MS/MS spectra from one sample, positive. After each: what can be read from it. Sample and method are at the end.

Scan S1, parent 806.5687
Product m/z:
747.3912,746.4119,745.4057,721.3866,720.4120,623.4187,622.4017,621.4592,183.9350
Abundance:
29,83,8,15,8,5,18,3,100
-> Ion formula probably C46H81NO8P+. Much of the strong signal is not assigned to this ion. It comes off at 18.1 min.

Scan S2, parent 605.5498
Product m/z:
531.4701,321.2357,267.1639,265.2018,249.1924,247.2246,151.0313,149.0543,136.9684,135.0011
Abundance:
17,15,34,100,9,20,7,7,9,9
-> Composition C39H73O4+; not identified further. A better scan would help confirm this. Much of the strong signal is not assigned to this ion. It comes off at 18.6 min.

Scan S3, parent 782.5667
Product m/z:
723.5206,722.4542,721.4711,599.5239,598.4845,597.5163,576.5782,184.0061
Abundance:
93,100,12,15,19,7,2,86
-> Ion formula probably C44H81NO8P+. A better scan would help confirm this. It comes off at 19.1 min.

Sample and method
Sample origin: Homo sapiens
MS platform: LTQ Velos ETD
Sample: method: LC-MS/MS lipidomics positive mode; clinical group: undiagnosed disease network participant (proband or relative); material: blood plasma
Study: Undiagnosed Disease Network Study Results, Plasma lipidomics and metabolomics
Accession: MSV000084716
